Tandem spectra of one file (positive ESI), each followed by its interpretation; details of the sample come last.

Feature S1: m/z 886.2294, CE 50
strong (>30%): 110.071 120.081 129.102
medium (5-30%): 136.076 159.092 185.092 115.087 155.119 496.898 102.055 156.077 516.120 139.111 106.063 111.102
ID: Fragments with one fitting formula: 156.077 C6H10N3O2+, 139.111 C9H15O+, 136.076 C8H10NO+, 129.102 C6H13N2O+, 120.081 C8H10N+, 110.071 C5H8N3+, 102.055 C4H8NO2+. The spectrum may be mixed. RT = 924 s

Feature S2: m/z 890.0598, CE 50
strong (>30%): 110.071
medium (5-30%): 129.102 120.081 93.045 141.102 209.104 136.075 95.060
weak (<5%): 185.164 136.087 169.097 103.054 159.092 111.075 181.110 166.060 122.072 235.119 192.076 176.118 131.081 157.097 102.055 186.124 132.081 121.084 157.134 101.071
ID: Fragments with one fitting formula: 141.102 C7H13N2O+, 136.075 C8H10NO+, 129.102 C6H13N2O+, 120.081 C8H10N+, 110.071 C5H8N3+, 95.060 C5H7N2+, 93.045 C5H5N2+. RT = 930 s

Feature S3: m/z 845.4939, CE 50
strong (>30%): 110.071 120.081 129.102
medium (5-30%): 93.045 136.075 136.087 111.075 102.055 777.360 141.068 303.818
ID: Fragments with one fitting formula: 136.087 C7H10N3+, 129.102 C6H13N2O+, 120.081 C8H10N+, 110.071 C5H8N3+, 102.055 C4H8NO2+, 93.045 C5H5N2+. The spectrum may be mixed. RT = 940 s

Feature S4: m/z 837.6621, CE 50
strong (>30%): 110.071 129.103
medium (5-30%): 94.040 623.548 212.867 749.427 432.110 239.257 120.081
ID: Fragments with one fitting formula: 110.071 C5H8N3+, 94.040 C4H4N3+. The spectrum may be mixed. RT = 946 s

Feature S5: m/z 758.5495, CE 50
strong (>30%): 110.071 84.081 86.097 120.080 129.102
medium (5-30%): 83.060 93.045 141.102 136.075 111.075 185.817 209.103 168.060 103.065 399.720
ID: Fragments with one fitting formula: 141.102 C7H13N2O+, 136.075 C8H10NO+, 129.102 C6H13N2O+, 120.080 C8H10N+, 110.071 C5H8N3+, 93.045 C5H5N2+, 86.097 C5H12N+, 84.081 C5H10N+, 83.060 C4H7N2+. The spectrum may be mixed. RT = 947 s

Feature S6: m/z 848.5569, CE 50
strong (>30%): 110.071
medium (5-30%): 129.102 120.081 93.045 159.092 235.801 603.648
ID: Fragments with one fitting formula: 159.092 C10H11N2+, 129.102 C6H13N2O+, 110.071 C5H8N3+, 93.045 C5H5N2+. The spectrum may be mixed. RT = 948 s

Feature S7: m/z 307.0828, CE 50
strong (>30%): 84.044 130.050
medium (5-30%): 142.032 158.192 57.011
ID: Fragments with one fitting formula: 84.044 C4H6NO+. RT = 951 s

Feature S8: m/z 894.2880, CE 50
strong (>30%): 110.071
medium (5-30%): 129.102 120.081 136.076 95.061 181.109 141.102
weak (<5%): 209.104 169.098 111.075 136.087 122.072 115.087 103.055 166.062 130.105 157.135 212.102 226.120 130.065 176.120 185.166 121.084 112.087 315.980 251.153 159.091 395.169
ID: Fragments with one fitting formula: 141.102 C7H13N2O+, 136.076 C8H10NO+, 129.102 C6H13N2O+, 120.081 C8H10N+, 110.071 C5H8N3+, 95.061 C5H7N2+. The spectrum may be mixed. RT = 951 s

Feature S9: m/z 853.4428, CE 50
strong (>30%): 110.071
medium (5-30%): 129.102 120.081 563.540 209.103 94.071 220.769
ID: Fragments with one fitting formula: 129.102 C6H13N2O+, 120.081 C8H10N+, 110.071 C5H8N3+. RT = 961 s

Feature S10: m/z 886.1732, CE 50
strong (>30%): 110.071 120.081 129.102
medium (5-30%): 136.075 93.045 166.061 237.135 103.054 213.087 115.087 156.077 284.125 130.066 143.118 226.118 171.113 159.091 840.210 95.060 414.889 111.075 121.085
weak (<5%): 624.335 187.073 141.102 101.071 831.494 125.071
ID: Fragments with one fitting formula: 171.113 C8H15N2O2+, 159.091 C10H11N2+, 156.077 C6H10N3O2+, 136.075 C8H10NO+, 129.102 C6H13N2O+, 120.081 C8H10N+, 115.087 C5H11N2O+, 110.071 C5H8N3+, 103.054 C8H7+, 95.060 C5H7N2+, 93.045 C5H5N2+. The spectrum may be mixed. RT = 965 s

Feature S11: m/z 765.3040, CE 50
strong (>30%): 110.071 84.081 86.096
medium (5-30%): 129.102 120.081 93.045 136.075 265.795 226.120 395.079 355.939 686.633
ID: Fragments with one fitting formula: 136.075 C8H10NO+, 129.102 C6H13N2O+, 120.081 C8H10N+, 110.071 C5H8N3+, 93.045 C5H5N2+, 86.096 C5H12N+, 84.081 C5H10N+. The spectrum may be mixed. RT = 966 s

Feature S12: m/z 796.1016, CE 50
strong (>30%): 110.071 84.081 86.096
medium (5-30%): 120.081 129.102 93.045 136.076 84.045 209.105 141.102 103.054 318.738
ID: Fragments with one fitting formula: 141.102 C7H13N2O+, 136.076 C8H10NO+, 129.102 C6H13N2O+, 120.081 C8H10N+, 110.071 C5H8N3+, 103.054 C8H7+, 93.045 C5H5N2+, 86.096 C5H12N+, 84.081 C5H10N+, 84.045 C4H6NO+. The spectrum may be mixed. RT = 968 s

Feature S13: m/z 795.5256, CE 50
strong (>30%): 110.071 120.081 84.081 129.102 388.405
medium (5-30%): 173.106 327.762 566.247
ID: Fragments with one fitting formula: 129.102 C6H13N2O+, 110.071 C5H8N3+, 84.081 C5H10N+. The spectrum may be mixed. RT = 979 s

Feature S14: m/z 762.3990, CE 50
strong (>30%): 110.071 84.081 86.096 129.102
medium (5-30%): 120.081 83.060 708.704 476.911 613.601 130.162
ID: Fragments with one fitting formula: 129.102 C6H13N2O+, 120.081 C8H10N+, 110.071 C5H8N3+, 86.096 C5H12N+, 84.081 C5H10N+, 83.060 C4H7N2+. RT = 995 s

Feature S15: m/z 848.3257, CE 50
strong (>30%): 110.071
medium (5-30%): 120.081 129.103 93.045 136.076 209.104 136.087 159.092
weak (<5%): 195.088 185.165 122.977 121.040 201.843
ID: Fragments with one fitting formula: 136.076 C8H10NO+, 120.081 C8H10N+, 110.071 C5H8N3+, 93.045 C5H5N2+. RT = 995 s

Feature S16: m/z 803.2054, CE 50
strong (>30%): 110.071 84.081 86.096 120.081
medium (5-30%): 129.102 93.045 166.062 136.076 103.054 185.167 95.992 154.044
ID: Fragments with one fitting formula: 136.076 C8H10NO+, 129.102 C6H13N2O+, 120.081 C8H10N+, 110.071 C5H8N3+, 103.054 C8H7+, 93.045 C5H5N2+, 86.096 C5H12N+, 84.081 C5H10N+. The spectrum may be mixed. RT = 998 s

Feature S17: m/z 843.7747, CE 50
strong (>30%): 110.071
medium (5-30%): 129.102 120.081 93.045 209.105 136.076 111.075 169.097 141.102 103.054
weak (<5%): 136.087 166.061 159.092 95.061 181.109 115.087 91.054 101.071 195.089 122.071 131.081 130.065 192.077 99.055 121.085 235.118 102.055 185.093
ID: Fragments with one fitting formula: 169.097 C8H13N2O2+, 141.102 C7H13N2O+, 136.076 C8H10NO+, 129.102 C6H13N2O+, 120.081 C8H10N+, 110.071 C5H8N3+, 103.054 C8H7+, 93.045 C5H5N2+. The spectrum may be mixed. RT = 1002 s

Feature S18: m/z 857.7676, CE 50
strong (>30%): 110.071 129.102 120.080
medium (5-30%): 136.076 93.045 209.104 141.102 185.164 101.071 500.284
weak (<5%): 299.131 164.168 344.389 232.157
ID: Fragments with one fitting formula: 141.102 C7H13N2O+, 136.076 C8H10NO+, 129.102 C6H13N2O+, 120.080 C8H10N+, 110.071 C5H8N3+, 101.071 C4H9N2O+, 93.045 C5H5N2+. The spectrum may be mixed. RT = 1004 s

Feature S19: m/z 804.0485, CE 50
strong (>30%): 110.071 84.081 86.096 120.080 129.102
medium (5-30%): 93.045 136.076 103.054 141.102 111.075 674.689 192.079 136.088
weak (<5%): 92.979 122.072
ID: Fragments with one fitting formula: 141.102 C7H13N2O+, 136.076 C8H10NO+, 129.102 C6H13N2O+, 120.080 C8H10N+, 110.071 C5H8N3+, 103.054 C8H7+, 93.045 C5H5N2+, 86.096 C5H12N+, 84.081 C5H10N+. The spectrum may be mixed. RT = 1005 s

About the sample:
Species: Homo sapiens (uninfected)
Acquired on: Thermo Orbitrap Exploris 240
Time: 8 h
Dose: 41 µM
Material: red blood cells
Health: uninfected
This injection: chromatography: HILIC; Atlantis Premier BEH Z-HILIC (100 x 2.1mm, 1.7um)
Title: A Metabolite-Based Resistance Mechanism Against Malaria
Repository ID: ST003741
